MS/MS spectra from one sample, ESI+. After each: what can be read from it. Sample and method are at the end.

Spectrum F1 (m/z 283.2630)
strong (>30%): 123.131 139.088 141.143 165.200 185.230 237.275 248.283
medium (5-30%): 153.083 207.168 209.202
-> Ion formula probably C18H35O2+. Much of the strong signal is not assigned to this ion. Eluted at 17.8 min.

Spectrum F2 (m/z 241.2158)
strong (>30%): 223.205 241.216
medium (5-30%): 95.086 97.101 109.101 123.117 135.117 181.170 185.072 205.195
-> Likely formula C15H28O2 ([M+H]+, ion C15H29O2+). Eluted at 17.9 min.
Peak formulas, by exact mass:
m/z 95.086 C7H11+
m/z 97.101 C7H13+
m/z 109.101 C8H13+
m/z 123.117 C9H15+
m/z 205.195 C15H25+
m/z 223.205 C15H27O+
m/z 241.216 C15H29O2+ precursor

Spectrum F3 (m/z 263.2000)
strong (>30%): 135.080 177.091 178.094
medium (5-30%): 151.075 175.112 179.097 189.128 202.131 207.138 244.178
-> Ion formula probably C17H27O2+. Eluted at 17.5 min.
Peak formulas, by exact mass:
m/z 135.080 C9H11O+
m/z 151.075 C9H11O2+
m/z 175.112 C12H15O+
m/z 177.091 C11H13O2+
m/z 189.128 C13H17O+
m/z 207.138 C13H19O2+

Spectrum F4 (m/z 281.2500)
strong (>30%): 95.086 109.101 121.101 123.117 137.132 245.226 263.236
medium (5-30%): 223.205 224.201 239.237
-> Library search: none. No formula scored well. Eluted at 18.1 min.

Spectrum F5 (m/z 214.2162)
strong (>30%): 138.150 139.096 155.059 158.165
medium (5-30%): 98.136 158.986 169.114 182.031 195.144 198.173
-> Ion formula probably C13H28NO+. This scan alone may not settle the call. Much of the strong signal is not assigned to this ion. Eluted at 18.1 min.

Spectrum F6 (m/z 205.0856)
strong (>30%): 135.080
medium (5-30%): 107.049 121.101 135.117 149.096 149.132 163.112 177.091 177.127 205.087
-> Ion formula probably C12H13O3+. Eluted at 17.7 min.
Peak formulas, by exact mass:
m/z 107.049 C7H7O+
m/z 121.101 C9H13+
m/z 135.080 C9H11O+
m/z 149.096 C10H13O+
m/z 177.091 C11H13O2+
m/z 205.087 C12H13O3+ precursor

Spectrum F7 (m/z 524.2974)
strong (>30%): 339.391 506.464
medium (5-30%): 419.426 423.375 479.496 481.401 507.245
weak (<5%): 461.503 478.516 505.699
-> Ion formula probably C24H47NO9P+. This scan alone may not settle the call. Much of the strong signal is not assigned to this ion. Eluted at 17.5 min.

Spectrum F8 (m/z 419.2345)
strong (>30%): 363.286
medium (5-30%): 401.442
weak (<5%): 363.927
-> Ion formula C24H36O4P+; adduct and structure open. This scan alone may not settle the call. Much of the strong signal is not assigned to this ion. Eluted at 18.3 min.

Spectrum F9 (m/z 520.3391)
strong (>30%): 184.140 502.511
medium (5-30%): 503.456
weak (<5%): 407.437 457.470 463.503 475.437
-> Ion formula C26H51NO7P+; adduct and structure open. This scan alone may not settle the call. Much of the strong signal is not assigned to this ion. Eluted at 17.7 min.

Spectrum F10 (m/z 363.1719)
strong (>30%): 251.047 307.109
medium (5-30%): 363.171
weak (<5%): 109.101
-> Likely formula C20H27O4P ([M+H]+, ion C20H28O4P+). Eluted at 18.4 min.
Candidates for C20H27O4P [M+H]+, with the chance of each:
bis(4-tert-butylphenyl) hydrogen phosphate, CC(C)(C)c1ccc(OP(=O)(O)Oc2ccc(C(C)(C)C)cc2)cc1 (28%)
bis(2-tert-butylphenyl) hydrogen phosphate, CC(C)(C)c1ccccc1OP(=O)(O)Oc1ccccc1C(C)(C)C (8%)
none of these (64%)
Peak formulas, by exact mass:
m/z 251.047 C12H12O4P+
m/z 307.109 C16H20O4P+
m/z 363.171 C20H28O4P+ precursor

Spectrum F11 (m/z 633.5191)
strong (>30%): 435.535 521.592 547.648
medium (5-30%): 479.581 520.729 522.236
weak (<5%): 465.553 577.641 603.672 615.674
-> Likely inorganic or metal-containing ion. Eluted at 17.6 min.

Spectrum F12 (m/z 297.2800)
strong (>30%): 91.054 95.086 97.101 109.101 119.085 123.117 137.132
medium (5-30%): 111.117 135.117 151.148
-> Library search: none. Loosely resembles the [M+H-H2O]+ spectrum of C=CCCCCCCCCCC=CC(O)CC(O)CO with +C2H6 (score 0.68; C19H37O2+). Candidate ion formulas, none certain: C19H37O2+, score 0.29. Low-mass fragments fit 151.148 C11H19+, 137.132 C10H17+, 123.117 C9H15+, 111.117 C8H15+, 109.101 C8H13+, 97.101 C7H13+, 95.086 C7H11+, 91.054 C7H7+. Eluted at 17.9 min.

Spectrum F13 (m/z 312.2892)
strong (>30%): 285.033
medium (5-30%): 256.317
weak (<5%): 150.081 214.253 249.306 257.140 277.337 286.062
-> Ion formula C19H38NO2+; adduct and structure open. Much of the strong signal is not assigned to this ion. Eluted at 18.3 min.

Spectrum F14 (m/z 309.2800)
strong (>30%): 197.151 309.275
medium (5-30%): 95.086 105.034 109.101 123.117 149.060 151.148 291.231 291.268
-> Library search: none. No formula scored well. Low-mass fragments fit 151.148 C11H19+, 123.117 C9H15+, 109.101 C8H13+, 95.086 C7H11+. Eluted at 17.7 min.

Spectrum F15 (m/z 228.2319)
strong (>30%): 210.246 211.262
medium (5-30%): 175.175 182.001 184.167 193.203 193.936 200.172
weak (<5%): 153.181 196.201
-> Ion formula probably C14H30NO+. This scan alone may not settle the call. Much of the strong signal is not assigned to this ion. Eluted at 18.2 min.

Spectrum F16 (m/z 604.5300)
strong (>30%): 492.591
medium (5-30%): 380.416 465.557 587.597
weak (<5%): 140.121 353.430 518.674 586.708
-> Likely inorganic or metal-containing ion. This scan alone may not settle the call. Eluted at 18.1 min.

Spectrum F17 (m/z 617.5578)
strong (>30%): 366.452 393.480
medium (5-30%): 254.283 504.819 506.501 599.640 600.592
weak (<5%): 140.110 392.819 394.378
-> Likely inorganic or metal-containing ion. This scan alone may not settle the call. Eluted at 17.4 min.

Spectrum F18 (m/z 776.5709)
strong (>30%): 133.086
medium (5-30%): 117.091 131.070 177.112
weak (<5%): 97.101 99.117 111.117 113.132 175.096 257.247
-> Tentatively CCCCCCCCCCCCOCCOCCOCCOCCOCCOCCOCCOCCOCCOCCOCCOCCOCCO or a related isomer (C38H78O14, [M+NH4]+). Class: Organooxygen compounds. Eluted at 17.7 min.
Candidates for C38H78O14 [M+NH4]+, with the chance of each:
CCCCCCCCCCCCOCCOCCOCCOCCOCCOCCOCCOCCOCCOCCOCCOCCOCCO (57%)
none of these (43%)
Peak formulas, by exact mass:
m/z 97.101 C7H13+
m/z 111.117 C8H15+
m/z 117.091 C6H13O2+
m/z 131.070 C6H11O3+
m/z 133.086 C6H13O3+
m/z 177.112 C8H17O4+

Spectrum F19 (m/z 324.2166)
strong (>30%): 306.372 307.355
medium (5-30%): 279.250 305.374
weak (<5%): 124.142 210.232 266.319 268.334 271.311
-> Ion formula probably C18H30NO4+. This scan alone may not settle the call. Much of the strong signal is not assigned to this ion. Eluted at 17.8 min.

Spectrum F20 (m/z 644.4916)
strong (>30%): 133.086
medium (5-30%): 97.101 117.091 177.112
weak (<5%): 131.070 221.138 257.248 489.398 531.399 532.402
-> Tentatively CCCCCCCCCCCCOCCOCCOCCOCCOCCOCCOCCOCCOCCOCCO or a related isomer (C32H66O11, [M+NH4]+). Class: Organooxygen compounds. Eluted at 18.4 min.
Candidates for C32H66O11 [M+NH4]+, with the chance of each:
CCCCCCCCCCCCOCCOCCOCCOCCOCCOCCOCCOCCOCCOCCO (70%)
none of these (30%)
Peak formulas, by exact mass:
m/z 97.101 C7H13+
m/z 117.091 C6H13O2+
m/z 131.070 C6H11O3+
m/z 133.086 C6H13O3+
m/z 177.112 C8H17O4+
m/z 257.248 C16H33O2+

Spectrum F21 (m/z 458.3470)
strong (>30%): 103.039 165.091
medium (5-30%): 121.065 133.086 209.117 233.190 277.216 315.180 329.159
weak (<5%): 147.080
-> Tentatively CCCCCCC(C)(C)c1ccc(OCCOCCOCCOCCOCCO)cc1 or a related isomer (C25H44O6, [M+NH4]+). Class: Benzene and substituted derivatives. Eluted at 17.7 min.
Candidates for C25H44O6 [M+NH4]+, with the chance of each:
CCCCCCC(C)(C)c1ccc(OCCOCCOCCOCCOCCO)cc1 (39%)
CCCCCCCCCc1ccc(OCCOCCOCCOCCOCCO)cc1 (16%)
none of these (45%)
Peak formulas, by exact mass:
m/z 103.039 C4H7O3+
m/z 121.065 C8H9O+
m/z 147.080 C10H11O+
m/z 165.091 C10H13O2+
m/z 209.117 C12H17O3+
m/z 233.190 C16H25O+
m/z 315.180 C16H27O6+

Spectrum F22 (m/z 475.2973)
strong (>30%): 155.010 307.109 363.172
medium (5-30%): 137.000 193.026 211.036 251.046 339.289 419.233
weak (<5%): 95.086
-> Ion formula probably C28H44O4P+. Eluted at 18.1 min.
Candidates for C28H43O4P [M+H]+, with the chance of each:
CC(C)(C)CC(C)(C)c1ccc(OP(=O)(O)Oc2ccc(C(C)(C)CC(C)(C)C)cc2)cc1 (21%)
bis(2,4-ditert-butylphenyl) hydrogen phosphate, CC(C)(C)c1ccc(OP(=O)(O)Oc2ccc(C(C)(C)C)cc2C(C)(C)C)c(C(C)(C)C)c1 (9%)
CC(C)(C)CC(C)(C)c1ccccc1OP(=O)(O)Oc1ccccc1C(C)(C)CC(C)(C)C (4%)
none of these (66%)
Peak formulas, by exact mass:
m/z 95.086 C7H11+
m/z 137.000 C3H6O4P+
m/z 251.046 C12H12O4P+
m/z 307.109 C16H20O4P+
m/z 363.172 C20H28O4P+
m/z 419.233 C24H36O4P+

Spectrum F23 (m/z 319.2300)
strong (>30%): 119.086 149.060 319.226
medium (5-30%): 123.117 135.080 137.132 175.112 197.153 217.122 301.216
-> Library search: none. Candidate ion formulas, none certain: C17H35O3S+, score 0.80. Top candidate: [M+H]+ of C17H34O3S. Assuming C17H35O3S+: peaks explained: 197.153 C12H21O2+, 137.132 C10H17+, 135.080 C9H11O+, 123.117 C9H15+, 119.086 C9H11+. Eluted at 17.9 min.

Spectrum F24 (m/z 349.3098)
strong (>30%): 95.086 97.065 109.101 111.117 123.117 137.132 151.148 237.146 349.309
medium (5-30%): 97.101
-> Ion formula C23H41O2+; adduct and structure open. Eluted at 18.2 min.
Peak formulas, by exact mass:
m/z 95.086 C7H11+
m/z 97.065 C6H9O+
m/z 97.101 C7H13+
m/z 109.101 C8H13+
m/z 111.117 C8H15+
m/z 123.117 C9H15+
m/z 137.132 C10H17+
m/z 151.148 C11H19+
m/z 349.309 C23H41O2+ precursor

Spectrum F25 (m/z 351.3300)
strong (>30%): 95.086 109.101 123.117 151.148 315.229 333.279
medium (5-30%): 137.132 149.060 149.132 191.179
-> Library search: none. No formula scored well. Low-mass fragments fit 151.148 C11H19+, 149.132 C11H17+, 137.132 C10H17+, 123.117 C9H15+, 109.101 C8H13+, 95.086 C7H11+. Eluted at 18.4 min.

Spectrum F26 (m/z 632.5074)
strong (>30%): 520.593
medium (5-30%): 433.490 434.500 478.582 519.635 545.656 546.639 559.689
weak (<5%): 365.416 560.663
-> Likely inorganic or metal-containing ion. Eluted at 18.3 min.

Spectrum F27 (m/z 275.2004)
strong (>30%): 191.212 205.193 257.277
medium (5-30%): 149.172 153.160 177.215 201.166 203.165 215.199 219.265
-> Ion formula probably C18H27O2+. This scan alone may not settle the call. Much of the strong signal is not assigned to this ion. Eluted at 18.0 min.

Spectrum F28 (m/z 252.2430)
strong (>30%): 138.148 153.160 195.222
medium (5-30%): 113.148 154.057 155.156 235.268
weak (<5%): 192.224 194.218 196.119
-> Ion formula C15H30N3+; adduct and structure open. This scan alone may not settle the call. Much of the strong signal is not assigned to this ion. Eluted at 18.0 min.

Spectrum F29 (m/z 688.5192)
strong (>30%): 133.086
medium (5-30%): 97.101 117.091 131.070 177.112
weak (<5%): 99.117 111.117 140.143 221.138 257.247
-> Tentatively CCCCCCCCCCCCOCCOCCOCCOCCOCCOCCOCCOCCOCCOCCOCCO or a related isomer (C34H70O12, [M+NH4]+). Class: Organooxygen compounds. Eluted at 18.2 min.
Candidates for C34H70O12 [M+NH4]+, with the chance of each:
CCCCCCCCCCCCOCCOCCOCCOCCOCCOCCOCCOCCOCCOCCOCCO (69%)
none of these (31%)
Peak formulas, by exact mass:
m/z 97.101 C7H13+
m/z 111.117 C8H15+
m/z 117.091 C6H13O2+
m/z 131.070 C6H11O3+
m/z 133.086 C6H13O3+
m/z 177.112 C8H17O4+

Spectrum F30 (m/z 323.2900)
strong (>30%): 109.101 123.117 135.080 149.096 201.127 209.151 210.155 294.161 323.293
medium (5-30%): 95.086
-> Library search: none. No formula scored well. Low-mass fragments fit 123.117 C9H15+, 109.101 C8H13+, 95.086 C7H11+. Eluted at 17.9 min.

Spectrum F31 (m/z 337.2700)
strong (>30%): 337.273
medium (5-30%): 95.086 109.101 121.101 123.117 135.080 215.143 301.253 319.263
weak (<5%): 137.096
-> Ion formula probably C21H37O3+. Eluted at 17.7 min.
Peak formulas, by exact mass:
m/z 95.086 C7H11+
m/z 109.101 C8H13+
m/z 121.101 C9H13+
m/z 123.117 C9H15+
m/z 135.080 C9H11O+
m/z 137.096 C9H13O+
m/z 301.253 C21H33O+
m/z 319.263 C21H35O2+
m/z 337.273 C21H37O3+ precursor

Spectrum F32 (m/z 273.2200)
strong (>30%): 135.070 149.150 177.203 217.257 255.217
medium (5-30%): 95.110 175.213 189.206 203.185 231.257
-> Ion formula C19H29O+; adduct and structure open. This scan alone may not settle the call. Much of the strong signal is not assigned to this ion. Eluted at 18.0 min.

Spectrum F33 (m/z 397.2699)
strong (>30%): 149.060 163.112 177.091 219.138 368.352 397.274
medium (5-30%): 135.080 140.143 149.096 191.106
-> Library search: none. No formula scored well. Low-mass fragments fit 140.143 C9H18N+. Eluted at 17.5 min.

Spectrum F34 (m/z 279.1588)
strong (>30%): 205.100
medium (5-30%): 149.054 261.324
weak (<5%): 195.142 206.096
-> Ion formula C16H23O4+; adduct and structure open. This scan alone may not settle the call. Eluted at 18.3 min.

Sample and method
Organism: Homo sapiens
MS platform: LTQ Orbitrap Velos
This injection: treatment: icMERS-CoV infection; method: lipidomics LC-MS/MS positive mode, HSS T3 column, LTQ Orbitrap Velos; time: 24 h; material: primary human airway epithelial cells
Project: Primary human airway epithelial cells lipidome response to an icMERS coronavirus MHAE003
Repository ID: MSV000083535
